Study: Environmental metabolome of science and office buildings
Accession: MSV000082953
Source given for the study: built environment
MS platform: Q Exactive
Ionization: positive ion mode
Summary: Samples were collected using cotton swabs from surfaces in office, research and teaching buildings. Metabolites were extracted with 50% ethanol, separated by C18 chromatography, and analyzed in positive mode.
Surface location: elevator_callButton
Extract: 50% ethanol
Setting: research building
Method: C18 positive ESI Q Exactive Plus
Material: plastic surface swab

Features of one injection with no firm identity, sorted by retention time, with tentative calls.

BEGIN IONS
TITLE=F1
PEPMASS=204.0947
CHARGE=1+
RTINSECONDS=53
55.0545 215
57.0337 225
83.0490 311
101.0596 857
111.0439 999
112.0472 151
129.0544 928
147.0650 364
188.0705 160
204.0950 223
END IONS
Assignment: The ion is C9H15O5+. What was isolated is the M+1 isotope of that ion. Confidence 0.98.

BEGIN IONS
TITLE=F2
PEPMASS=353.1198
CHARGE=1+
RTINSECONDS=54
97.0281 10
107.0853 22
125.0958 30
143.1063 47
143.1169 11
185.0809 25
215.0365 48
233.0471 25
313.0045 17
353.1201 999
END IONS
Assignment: Ion formula probably C15H22NaO8+. Confidence 0.73.

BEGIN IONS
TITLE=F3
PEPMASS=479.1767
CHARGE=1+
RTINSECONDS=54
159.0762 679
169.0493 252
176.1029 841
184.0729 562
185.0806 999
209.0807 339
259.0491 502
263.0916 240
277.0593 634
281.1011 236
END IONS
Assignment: By mass alone: 169.0493 C8H9O4+, 159.0762 C6H11N2O3+.

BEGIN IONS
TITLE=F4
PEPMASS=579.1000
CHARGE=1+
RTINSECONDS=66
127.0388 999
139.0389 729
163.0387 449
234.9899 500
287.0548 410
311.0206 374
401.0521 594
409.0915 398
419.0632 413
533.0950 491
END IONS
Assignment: Candidate ion formulas, none certain: C27H23N4O7S2+ (100% of fragment height). Neutral losses: CH2O2 to 533.0950. By mass alone: 139.0389 C7H7O3+, 127.0388 C6H7O3+.

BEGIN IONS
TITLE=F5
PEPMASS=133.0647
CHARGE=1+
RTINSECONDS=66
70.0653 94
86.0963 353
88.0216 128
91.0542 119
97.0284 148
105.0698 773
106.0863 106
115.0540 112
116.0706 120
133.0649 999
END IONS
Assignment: Neutral losses: H2O to 115.0540, CO to 105.0698, C2H2O to 91.0542. By mass alone: 105.0698 C8H9+, 91.0542 C7H7+, 86.0963 C5H12N+.

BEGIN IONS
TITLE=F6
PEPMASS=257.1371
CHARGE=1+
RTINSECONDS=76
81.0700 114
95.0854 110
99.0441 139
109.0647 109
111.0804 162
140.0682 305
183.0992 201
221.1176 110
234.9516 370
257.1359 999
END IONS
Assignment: Neutral losses: C6H10O4 to 111.0804, C6H10O5 to 95.0854. By mass alone: 111.0804 C7H11O+, 99.0441 C5H7O2+, 81.0700 C6H9+.

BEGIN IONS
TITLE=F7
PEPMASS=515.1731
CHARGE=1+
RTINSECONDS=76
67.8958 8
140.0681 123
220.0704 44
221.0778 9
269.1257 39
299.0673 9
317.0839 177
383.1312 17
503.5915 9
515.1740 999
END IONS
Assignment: The ion is C21H32NaO13+. A better scan would help confirm this. Confidence 0.94.
Ranked candidates for C21H32O13 [M+Na]+: COc1cc(C(O)CCO)ccc1OC1OC(CO)C(O)C(O)C1OC1OCC(O)(CO)C1O (0.11) | COc1cc(COC2OC(COC3OCC(O)(CO)C3O)C(O)C(O)C2O)cc(OC)c1OC (0.05) | not listed (0.84)

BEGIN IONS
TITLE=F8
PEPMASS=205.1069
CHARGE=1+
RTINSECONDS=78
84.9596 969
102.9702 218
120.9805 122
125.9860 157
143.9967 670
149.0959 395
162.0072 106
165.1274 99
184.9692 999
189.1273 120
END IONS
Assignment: The ion is C9H17O5+. A better scan would help confirm this. Much of the strong signal is not assigned to this ion.

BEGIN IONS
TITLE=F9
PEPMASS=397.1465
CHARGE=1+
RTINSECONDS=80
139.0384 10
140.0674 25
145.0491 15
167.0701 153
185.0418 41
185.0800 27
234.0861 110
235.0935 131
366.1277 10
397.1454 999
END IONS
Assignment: Tentatively Dihydrosyringin, COc1cc(CCCO)cc(OC)c1OC1OC(CO)C(O)C(O)C1O or a related isomer (C17H26O9, [M+Na]+). Confidence 0.51.
Ranked candidates for C17H26O9 [M+Na]+: Dihydrosyringin, COc1cc(CCCO)cc(OC)c1OC1OC(CO)C(O)C(O)C1O (0.41) | not listed (0.59)

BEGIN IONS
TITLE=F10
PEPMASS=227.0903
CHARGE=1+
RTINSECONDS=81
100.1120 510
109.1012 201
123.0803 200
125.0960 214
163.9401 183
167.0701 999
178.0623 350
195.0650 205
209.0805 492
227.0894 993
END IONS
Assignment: Neutral losses: H2O to 209.0805, CH4O to 195.0650, C2H4O2 to 167.0701. By mass alone: 125.0960 C8H13O+, 123.0803 C8H11O+, 109.1012 C8H13+.

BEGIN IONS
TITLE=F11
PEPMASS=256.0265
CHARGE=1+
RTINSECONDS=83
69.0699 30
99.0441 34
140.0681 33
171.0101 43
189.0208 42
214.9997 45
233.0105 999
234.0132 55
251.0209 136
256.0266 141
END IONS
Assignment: Reads as iron adduct ion (FeC9H14NO4+). Confidence 0.76.

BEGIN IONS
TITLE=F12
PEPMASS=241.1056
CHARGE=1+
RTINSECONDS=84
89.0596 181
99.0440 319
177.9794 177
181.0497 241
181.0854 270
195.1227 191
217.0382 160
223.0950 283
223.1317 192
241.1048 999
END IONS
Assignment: Neutral losses: H2O to 223.0950, C2H4O2 to 181.0854. By mass alone: 99.0440 C5H7O2+, 89.0596 C4H9O2+.

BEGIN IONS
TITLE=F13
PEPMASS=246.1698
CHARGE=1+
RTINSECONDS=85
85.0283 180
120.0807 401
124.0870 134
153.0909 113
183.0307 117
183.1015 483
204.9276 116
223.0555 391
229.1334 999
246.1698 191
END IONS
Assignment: Ion formula probably C12H24NO4+. Much of the strong signal is not assigned to this ion.

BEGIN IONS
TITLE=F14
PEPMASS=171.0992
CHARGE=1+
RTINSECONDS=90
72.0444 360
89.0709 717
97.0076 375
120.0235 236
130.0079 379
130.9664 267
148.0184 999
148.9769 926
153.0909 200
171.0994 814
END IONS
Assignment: Unassigned.

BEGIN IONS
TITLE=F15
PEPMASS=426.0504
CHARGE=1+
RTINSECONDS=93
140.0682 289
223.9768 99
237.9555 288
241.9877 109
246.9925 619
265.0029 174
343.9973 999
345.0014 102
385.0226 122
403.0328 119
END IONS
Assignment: Unassigned.
